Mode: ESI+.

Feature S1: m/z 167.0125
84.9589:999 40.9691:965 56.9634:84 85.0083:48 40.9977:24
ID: Reads as inorganic or metal-containing ion. Confidence 0.80. RT = 683 s

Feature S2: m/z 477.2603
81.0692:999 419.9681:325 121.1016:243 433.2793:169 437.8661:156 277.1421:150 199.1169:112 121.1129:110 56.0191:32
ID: Fragments with one fitting formula: 121.1016 C9H13+, 81.0692 C6H9+. RT = 691 s

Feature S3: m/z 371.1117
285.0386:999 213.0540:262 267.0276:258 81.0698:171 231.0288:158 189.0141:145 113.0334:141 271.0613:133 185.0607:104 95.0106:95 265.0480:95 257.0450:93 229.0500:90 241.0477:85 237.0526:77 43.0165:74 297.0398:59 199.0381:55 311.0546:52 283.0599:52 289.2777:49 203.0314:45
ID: Best ion formula, uncertain: C20H19O7+. Confidence 0.83. RT = 706 s.
Peak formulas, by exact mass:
  81.0698: C6H9+
  199.0381: C12H7O3+
  213.0540: C13H9O3+
  229.0500: C13H9O4+
  231.0288: C12H7O5+
  237.0526: C15H9O3+
  241.0477: C14H9O4+
  257.0450: C14H9O5+
  265.0480: C16H9O4+
  283.0599: C16H11O5+ loss of C4H8O2
  285.0386: C15H9O6+ loss of C5H10O
  297.0398: C16H9O6+ loss of C4H10O
  311.0546: C17H11O6+ loss of C3H8O

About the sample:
Species: Aspergillus section Flavi
Instrument: Agilent Quadrupole Time-of-Flight LC/MS
Study design: Twenty-eight Aspergillus section Flavi species, one representative strain each, were grown on CYA agar and extracted to compare their secondary metabolite profiles. LC-MS/MS with molecular networking and in-house dereplication was used to map chemodiversity against taxonomy.
Sample: time: 7 days; material: agar culture plugs; medium: Czapek yeast agar (CYA); extract: isopropanol:ethyl acetate (1:3) with 1% formic acid
Title: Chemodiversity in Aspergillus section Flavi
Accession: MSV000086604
